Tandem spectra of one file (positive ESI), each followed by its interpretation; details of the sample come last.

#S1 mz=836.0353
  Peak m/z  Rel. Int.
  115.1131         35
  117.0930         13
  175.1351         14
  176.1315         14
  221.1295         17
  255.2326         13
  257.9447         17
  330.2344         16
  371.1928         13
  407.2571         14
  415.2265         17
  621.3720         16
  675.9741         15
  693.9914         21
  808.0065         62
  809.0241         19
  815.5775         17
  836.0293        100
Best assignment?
Mass differences fit HCN to 809.0241, C2H4 to 808.0065. Formula: undetermined. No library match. Elutes at 537 s.

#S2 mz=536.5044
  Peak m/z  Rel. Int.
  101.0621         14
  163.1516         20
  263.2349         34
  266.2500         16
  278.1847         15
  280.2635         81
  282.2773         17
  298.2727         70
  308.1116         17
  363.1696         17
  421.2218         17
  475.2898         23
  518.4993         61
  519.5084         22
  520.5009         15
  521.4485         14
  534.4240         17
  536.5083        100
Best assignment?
Tentative composition C34H66NO3+. Much of the strong signal is not assigned to this ion. Elutes at 538 s.

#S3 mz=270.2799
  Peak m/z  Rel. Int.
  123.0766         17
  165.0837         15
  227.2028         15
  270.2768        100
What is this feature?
Tentative composition C17H36NO+. This scan alone may not settle the call. Elutes at 540 s.

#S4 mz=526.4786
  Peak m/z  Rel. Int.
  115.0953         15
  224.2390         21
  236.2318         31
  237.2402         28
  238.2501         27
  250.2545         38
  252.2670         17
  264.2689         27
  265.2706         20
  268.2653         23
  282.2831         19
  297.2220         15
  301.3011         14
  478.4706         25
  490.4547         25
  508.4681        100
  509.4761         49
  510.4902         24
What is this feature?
Tentative composition C32H64NO4+. Elutes at 540 s.

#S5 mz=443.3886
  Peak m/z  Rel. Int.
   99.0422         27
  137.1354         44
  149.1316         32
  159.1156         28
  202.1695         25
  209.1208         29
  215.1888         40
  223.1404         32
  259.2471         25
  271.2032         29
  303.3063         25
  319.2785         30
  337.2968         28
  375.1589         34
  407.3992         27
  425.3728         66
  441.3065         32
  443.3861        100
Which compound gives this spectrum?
Tentative composition C30H51O2+. Much of the strong signal is not assigned to this ion. Elutes at 541 s.

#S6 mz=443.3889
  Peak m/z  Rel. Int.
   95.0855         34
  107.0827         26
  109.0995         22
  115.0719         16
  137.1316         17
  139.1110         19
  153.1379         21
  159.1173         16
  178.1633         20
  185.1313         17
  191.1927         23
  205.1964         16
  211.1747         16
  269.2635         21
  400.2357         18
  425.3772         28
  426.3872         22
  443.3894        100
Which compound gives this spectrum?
Ion formula C30H51O2+; adduct and structure open. Elutes at 542 s.

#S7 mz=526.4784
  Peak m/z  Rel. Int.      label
  122.1059         13
  123.0791         15
  236.2363         99 C16H30N+
  250.2553         20
  252.2672         13 C17H34N+
  253.2082         27
  253.2306         14
  254.2486         27 C16H32NO+
  264.2679         49 C18H34N+
  299.2543         13
  300.2827         14
  451.3867         14
  490.4532         45
  491.4747         14
  506.4126         18
  507.4428         16
  508.4725        100 C32H62NO3+ loss of H2O
  509.4787         38
Which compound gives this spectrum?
Tentative composition C32H64NO4+. Confidence 0.58. Elutes at 543 s.

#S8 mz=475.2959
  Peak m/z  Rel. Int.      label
  205.1181          4
  207.2053          4
  220.2163          5
  236.2367          5
  251.0464         75 C12H12O4P+
  252.0503          7
  307.1095        100 C16H20O4P+ loss of C12H24
  308.1099         13
  363.1737         90 C20H28O4P+ loss of C8H16
  364.0015          4
  364.1739         18
  374.1603          5
  418.9821          4
  419.2368         73 C24H36O4P+ loss of C4H8
  420.2396         18
  473.3005          8
  473.5073          5
  475.2964         70 C28H44O4P+ (precursor)
Identity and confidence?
Ion C28H44O4P+, likely [M+H]+ of C28H43O4P; structure open. Confidence 0.87. Elutes at 543 s.
Possible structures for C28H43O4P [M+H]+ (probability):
  bis(2,4-ditert-butylphenyl) hydrogen phosphate, CC(C)(C)c1ccc(OP(=O)(O)Oc2ccc(C(C)(C)C)cc2C(C)(C)C)c(C(C)(C)C)c1 (0.30)
  bis(2,6-ditert-butylphenyl) hydrogen phosphate, CC(C)(C)c1cccc(C(C)(C)C)c1OP(=O)(O)Oc1c(C(C)(C)C)cccc1C(C)(C)C (0.07)
  CC(C)(C)CC(C)(C)c1ccc(OP(=O)(O)Oc2ccc(C(C)(C)CC(C)(C)C)cc2)cc1 (0.04)
  bis(3,5-ditert-butylphenyl) hydrogen phosphate, CC(C)(C)c1cc(OP(=O)(O)Oc2cc(C(C)(C)C)cc(C(C)(C)C)c2)cc(C(C)(C)C)c1 (0.03)
  not listed (0.56)

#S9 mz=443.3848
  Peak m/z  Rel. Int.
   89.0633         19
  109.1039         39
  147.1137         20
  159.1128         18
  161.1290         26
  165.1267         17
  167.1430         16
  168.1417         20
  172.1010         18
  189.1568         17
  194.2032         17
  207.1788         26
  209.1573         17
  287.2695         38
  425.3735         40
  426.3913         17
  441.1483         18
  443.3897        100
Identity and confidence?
Ion formula C30H51O2+; adduct and structure open. This scan alone may not settle the call. Much of the strong signal is not assigned to this ion. Elutes at 544 s.

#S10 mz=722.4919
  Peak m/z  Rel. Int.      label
  159.1437          4
  175.1320          4
  227.1582          5
  261.1724          4
  327.0771         14 C18H16O4P+
  383.1444         24
  384.1468         20
  439.2020         40 C26H32O4P+
  440.2083         16
  495.2691         44 C30H40O4P+
  496.2710         18
  551.3323         38 C34H48O4P+ loss of C10H21NO
  552.3297         11
  607.3900         24 C38H56O4P+ loss of C6H13NO
  608.3788          9
  663.4530        100 C42H64O4P+ loss of C2H5NO
  664.4577         55
  665.4692         19 C42H66O4P+ loss of C2H3NO
Annotation?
Tentative composition C44H69NO5P+. Confidence 0.58. Elutes at 550 s.

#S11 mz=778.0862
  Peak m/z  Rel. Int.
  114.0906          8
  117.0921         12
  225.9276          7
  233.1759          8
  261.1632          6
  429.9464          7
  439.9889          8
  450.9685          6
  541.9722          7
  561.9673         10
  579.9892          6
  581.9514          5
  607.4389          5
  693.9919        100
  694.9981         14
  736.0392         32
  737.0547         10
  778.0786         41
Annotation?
Mass differences fit C3H6 to 736.0392. Low-mass fragments fit 117.0921 C6H13O2+. Formula: undetermined. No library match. Elutes at 556 s.

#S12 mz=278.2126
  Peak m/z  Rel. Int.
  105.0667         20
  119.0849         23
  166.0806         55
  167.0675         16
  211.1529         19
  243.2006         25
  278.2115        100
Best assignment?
Ion formula C17H28NO2+; adduct and structure open. This scan alone may not settle the call. Elutes at 562 s.

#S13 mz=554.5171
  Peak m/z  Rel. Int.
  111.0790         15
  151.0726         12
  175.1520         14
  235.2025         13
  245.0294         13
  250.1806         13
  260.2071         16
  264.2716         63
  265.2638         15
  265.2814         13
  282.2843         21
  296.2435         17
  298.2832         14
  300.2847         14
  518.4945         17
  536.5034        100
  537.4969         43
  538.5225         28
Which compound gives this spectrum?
A weak lead: Cer 34:1;O3, C34H67NO4, [M+H]+. Elutes at 568 s.

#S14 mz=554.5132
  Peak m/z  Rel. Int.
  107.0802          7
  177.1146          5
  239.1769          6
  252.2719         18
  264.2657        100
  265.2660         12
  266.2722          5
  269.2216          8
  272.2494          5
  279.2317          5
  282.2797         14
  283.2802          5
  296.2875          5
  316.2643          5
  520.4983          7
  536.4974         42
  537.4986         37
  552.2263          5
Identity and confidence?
Ion formula C34H68NO4+; adduct and structure open. This scan alone may not settle the call. Much of the strong signal is not assigned to this ion. Elutes at 570 s.

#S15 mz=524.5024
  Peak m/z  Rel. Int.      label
  111.1170         17   C8H15+
  171.1030         16 C9H15O3+
  176.1509         21
  219.2157         21
  221.1174         16
  226.2224         18
  250.2531         20 C17H32N+
  264.2656        100
  265.2767         16
  278.2836         75 C19H36N+
  280.2596         22
  282.2771         40 C18H36NO+
  299.0576         16
  311.2571         15 C19H35O3+
  488.4807         29 C33H62NO+ loss of 2 H2O
  506.4953         81 C33H64NO2+ loss of H2O
  507.4898         17
  507.5211         20
Best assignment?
Ion formula C33H66NO3+; adduct and structure open. Confidence 0.98. Elutes at 572 s.

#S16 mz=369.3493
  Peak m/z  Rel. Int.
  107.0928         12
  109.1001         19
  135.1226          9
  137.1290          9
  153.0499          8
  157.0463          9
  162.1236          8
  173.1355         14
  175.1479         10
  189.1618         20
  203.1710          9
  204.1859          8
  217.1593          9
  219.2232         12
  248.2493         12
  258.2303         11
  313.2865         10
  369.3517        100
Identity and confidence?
Ion formula C27H45+; adduct and structure open. This scan alone may not settle the call. Elutes at 573 s.

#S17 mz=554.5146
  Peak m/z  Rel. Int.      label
  219.2118          7  C16H27+
  237.2226         18 C16H29O+
  238.2308          9
  250.2534          7 C17H32N+
  252.2682         42 C17H34N+
  253.2728          6
  255.2314         26 C16H31O2+
  256.2377          8
  264.2691        100 C18H34N+
  265.2777         20
  282.2807         20 C18H36NO+
  283.2646         54 C18H35O2+
  284.2672          7
  518.5079         10
  519.5062         11
  536.5056         84 C34H66NO3+ loss of H2O
  537.5089         31
  538.5205          7
Identity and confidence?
Ion C34H68NO4+, likely [M+H]+ of C34H67NO4; structure open. Confidence 0.96. Elutes at 575 s.

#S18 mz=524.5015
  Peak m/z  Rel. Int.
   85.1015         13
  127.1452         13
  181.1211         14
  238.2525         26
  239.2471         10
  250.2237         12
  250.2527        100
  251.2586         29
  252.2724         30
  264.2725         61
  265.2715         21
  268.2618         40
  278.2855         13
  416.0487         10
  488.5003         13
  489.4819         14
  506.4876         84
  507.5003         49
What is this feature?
Ion formula C33H66NO3+; adduct and structure open. This scan alone may not settle the call. Elutes at 577 s.

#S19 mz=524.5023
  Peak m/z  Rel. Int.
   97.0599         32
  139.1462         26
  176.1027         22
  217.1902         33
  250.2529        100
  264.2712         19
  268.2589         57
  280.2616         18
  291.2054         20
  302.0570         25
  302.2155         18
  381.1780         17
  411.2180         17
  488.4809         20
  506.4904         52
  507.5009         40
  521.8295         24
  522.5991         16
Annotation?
Ion C33H66NO3+, likely [M+H]+ of C33H65NO3; structure open. Elutes at 581 s.

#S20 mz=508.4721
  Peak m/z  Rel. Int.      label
   85.1009          8   C6H13+
   93.0708         14    C7H9+
  161.1309          8
  226.2149         31 C14H28NO+
  244.2232         10
  254.2444        100
  255.2530         25
  263.2401          9
  268.2619         14 C17H34NO+
  272.2602         37 C16H34NO2+
  274.2651         13
  282.2796         56 C18H36NO+
  283.2766         11
  301.2909          9
  310.3136         10
  353.2027         10
  447.3944          9
  506.3375         11
Annotation?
Tentative composition C32H62NO3+. Confidence 0.58. Elutes at 587 s.

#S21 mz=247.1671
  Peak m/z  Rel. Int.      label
  124.0880        100 C6H10N3+ loss of C6H9N3
  125.0909         13
  165.1159         13
  166.1269         12
  202.0630          3
  206.1405          8 C10H16N5+ loss of C2H3N
  247.1655         98 C12H19N6+ (precursor)
What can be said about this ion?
Ion formula C12H19N6+; adduct and structure open. This scan alone may not settle the call. Confidence 0.90. Elutes at 593 s.

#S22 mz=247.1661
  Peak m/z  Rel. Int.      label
  124.0872        100 C6H10N3+ loss of C6H9N3
  125.0891          7
  165.1128          8 C8H13N4+ loss of C4H6N2
  189.1160          3
  204.1038          2
  206.1387          6 C10H16N5+ loss of C2H3N
  207.1377          3
  247.1647         73 C12H19N6+ (precursor)
Best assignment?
Tentative composition C12H19N6+. Confidence 0.74. Elutes at 594 s.

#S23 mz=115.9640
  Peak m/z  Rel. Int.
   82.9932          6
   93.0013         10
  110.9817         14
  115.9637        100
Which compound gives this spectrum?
Reads as inorganic or metal-containing ion. This scan alone may not settle the call. Confidence 0.75. Elutes at 599 s.

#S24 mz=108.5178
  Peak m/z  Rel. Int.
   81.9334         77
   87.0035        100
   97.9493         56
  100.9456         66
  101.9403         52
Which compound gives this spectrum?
Reads as inorganic or metal-containing ion. This scan alone may not settle the call. Confidence 0.78. Elutes at 600 s.

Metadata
Organism or sample type: Homo sapiens
Acquired on: maXis
Preparation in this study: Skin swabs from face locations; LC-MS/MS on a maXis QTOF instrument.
Sample metadata: material: facial skin swab; time: day 14, 4 hours after use; treatment: Colgate facial cleanser
Dataset: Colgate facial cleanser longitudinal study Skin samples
Tags: Facial cleanser, skin, temporal
Repository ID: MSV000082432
